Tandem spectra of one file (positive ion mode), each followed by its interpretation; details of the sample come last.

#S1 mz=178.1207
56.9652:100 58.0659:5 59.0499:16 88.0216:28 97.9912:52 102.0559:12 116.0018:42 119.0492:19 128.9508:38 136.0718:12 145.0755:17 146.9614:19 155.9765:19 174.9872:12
Ion formula C9H17NNaO+; adduct and structure open. Another ion of the same compound would help confirm this. Some main peaks are unassigned, so the spectrum may be mixed. Elutes at 2.8 min.

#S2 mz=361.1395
242.1079:2 255.1125:7[C15H15N2O2+] 271.1437:6[C16H19N2O2+ loss of C2H2O4] 273.1274:6 283.1118:3 284.1189:4 299.1060:5 299.1379:100[C17H19N2O3+ loss of CH2O3] 300.1414:24 301.1208:5 325.1175:4[C18H17N2O4+ loss of 2 H2O] 343.1285:13[C18H19N2O5+ loss of H2O] 344.1368:4 361.1396:6[C18H21N2O6+ precursor]
C18H21N2O6+; most likely C18H20N2O6 as [M+H]+. No structure assigned. This scan alone may not settle the call. Elutes at 2.7 min.
Chance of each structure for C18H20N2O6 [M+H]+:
7% CC1=C(CCC(=O)O)C(=Cc2[nH]c(C=O)c(C)c2CCC(=O)O)NC1=O (in silico)
3% Cc1c(-c2[nH]c(C=O)c(CCC(=O)O)c2C)[nH]c(C=O)c1CCC(=O)O (in silico)
3% Cc1c(C=O)[nH]c(-c2[nH]c(C=O)c(C)c2CCC(=O)O)c1CCC(=O)O (in silico)
87% not listed

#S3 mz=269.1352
81.0704:12[C6H9+] 83.0862:8[C6H11+] 95.0862:15[C7H11+] 116.0717:10 123.0817:11 123.1182:8 147.1174:11[C11H15+] 209.1149:50[C10H18NaO3+ loss of C2H4O2] 228.2326:8 269.1351:100[C12H22NaO5+ precursor]
Tentative composition C12H22NaO5+. Elutes at 2.7 min.

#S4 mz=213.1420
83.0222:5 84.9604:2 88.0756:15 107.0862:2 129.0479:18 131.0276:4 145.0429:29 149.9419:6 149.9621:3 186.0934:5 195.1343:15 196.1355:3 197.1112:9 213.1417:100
Low-mass fragments fit 107.0862 C8H11+. Elutes at 2.7 min.

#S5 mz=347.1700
81.0699:6[C6H9+] 93.0698:22[C7H9+] 95.0855:12[C7H11+] 107.0855:45[C8H11+] 135.1169:100[C10H15+] 136.1203:13 141.0183:36[C6H5O4+] 153.1274:76[C10H17O+] 154.1307:10 159.0308:4 171.1403:8 265.1472:5 293.1422:4 311.1526:5
C16H27O8+; most likely C16H26O8 as [M+H]+. No structure assigned. Elutes at 2.6 min.

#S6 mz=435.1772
57.0339:37[C3H5O+] 75.0443:43[C3H7O2+] 89.0601:10[C4H9O2+] 93.0545:100[C3H9O3+] 102.0547:4[C4H8NO2+] 106.0659:9[C7H8N+] 132.0443:48[C8H6NO+] 150.0563:10 192.2340:5 225.1046:6 269.0956:6[C20H13O+] 339.1439:4[C17H23O7+ loss of C4H4N2O] 343.1344:7 417.1717:9
Tentative composition C21H27N2O8+. Elutes at 2.8 min.
Chance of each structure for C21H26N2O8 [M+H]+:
18% O=C(Nc1ccc(Cc2ccc(NC(=O)OCC(O)CO)cc2)cc1)OCC(O)CO (in silico)
82% not listed

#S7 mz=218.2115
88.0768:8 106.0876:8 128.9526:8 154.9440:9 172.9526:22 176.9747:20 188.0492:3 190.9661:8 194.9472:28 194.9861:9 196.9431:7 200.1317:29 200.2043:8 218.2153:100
Unknown. Elutes at 2.7 min.

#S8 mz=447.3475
57.0340:48[C3H5O+] 69.0704:10[C5H9+] 71.0862:12[C5H11+] 75.0448:34[C3H7O2+] 81.0706:36[C6H9+] 87.0445:7[C4H7O2+] 93.0107:21 99.0804:100[C6H11O+] 103.0397:11[C4H7O3+] 167.0496:8[C12H7O+] 173.1194:28 255.2133:8 258.1048:9 285.1155:7
Tentative composition C28H47O4+. Elutes at 2.8 min.
Chance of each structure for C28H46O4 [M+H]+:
5% CC(C)C1C2CC(C1C(C)C)C1C3CC(CC3C(O)OCC3COC4(CCCCC4)O3)C21
4% [4-decyl-2-(4-methylpentanoyloxy)phenyl] 4-methylpentanoate, CCCCCCCCCCc1ccc(OC(=O)CCC(C)C)c(OC(=O)CCC(C)C)c1
3% [3-decyl-2-(4-methylpentanoyloxy)phenyl] 4-methylpentanoate, CCCCCCCCCCc1cccc(OC(=O)CCC(C)C)c1OC(=O)CCC(C)C
88% not listed

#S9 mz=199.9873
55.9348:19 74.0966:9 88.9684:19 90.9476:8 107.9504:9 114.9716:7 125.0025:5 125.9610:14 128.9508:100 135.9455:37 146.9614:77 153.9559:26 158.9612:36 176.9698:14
Likely inorganic or metal-containing ion. Elutes at 2.7 min.

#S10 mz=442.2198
81.0704:4 84.0818:3 86.0965:18[C5H12N+] 102.0914:59[C5H12NO+] 103.0957:4 104.1069:100[C5H14NO+] 105.1121:3 125.0005:3 128.1081:5 184.0733:89[C5H15NO4P+] 203.1615:3 392.2515:4 424.2131:4 442.2206:21[C18H37NO9P+ precursor]
Tentatively the lipid LPC 10:1;O2 (C18H36NO9P, [M+H]+). Elutes at 2.6 min.

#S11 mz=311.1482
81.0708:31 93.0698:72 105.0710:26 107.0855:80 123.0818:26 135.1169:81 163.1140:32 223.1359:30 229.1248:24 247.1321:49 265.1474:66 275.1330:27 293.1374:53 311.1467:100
Losses from the precursor: H2O to 293.1374, CH2O2 + H2O to 247.1321, C6H8O6 to 135.1169. Candidate ion formulas, none certain: C16H23O6+, score 0.91. Top candidate: [M+H]+ of C16H22O6. Assuming C16H23O6+: fragments: 293.1374 C16H21O5+, 247.1321 C15H19O3+, 135.1169 C10H15+, 107.0855 C8H11+, 93.0698 C7H9+, 81.0708 C6H9+. Elutes at 2.6 min.

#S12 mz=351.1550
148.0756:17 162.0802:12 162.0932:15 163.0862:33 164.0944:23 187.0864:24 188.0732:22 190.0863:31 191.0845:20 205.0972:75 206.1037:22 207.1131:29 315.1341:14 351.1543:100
Losses from the precursor: 2 H2O to 315.1341, C6H10O4 to 205.0972, C8H13NO5 to 148.0756. Elutes at 2.7 min.

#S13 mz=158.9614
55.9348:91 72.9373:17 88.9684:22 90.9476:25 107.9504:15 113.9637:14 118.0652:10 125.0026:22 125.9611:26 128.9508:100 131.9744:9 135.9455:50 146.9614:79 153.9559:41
Likely inorganic or metal-containing ion. Elutes at 2.7 min.

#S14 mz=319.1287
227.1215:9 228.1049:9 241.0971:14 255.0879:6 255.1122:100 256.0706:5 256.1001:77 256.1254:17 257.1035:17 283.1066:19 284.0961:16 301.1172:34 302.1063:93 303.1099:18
Ion formula C16H19N2O5+; adduct and structure open. This scan alone may not settle the call. Elutes at 2.7 min.

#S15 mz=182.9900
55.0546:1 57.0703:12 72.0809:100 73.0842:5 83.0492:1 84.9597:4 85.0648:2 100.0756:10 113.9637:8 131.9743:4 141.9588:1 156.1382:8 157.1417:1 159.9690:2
Likely inorganic or metal-containing ion. This scan alone may not settle the call. Elutes at 2.7 min.

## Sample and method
Organism: Homo sapiens
Acquired on: Q Exactive
Preparation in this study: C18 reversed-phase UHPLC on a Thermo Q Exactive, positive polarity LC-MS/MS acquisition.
Material: blood plasma
Method: C18 RP-UHPLC, positive mode, Q Exactive
Title: ONR HumanStudy
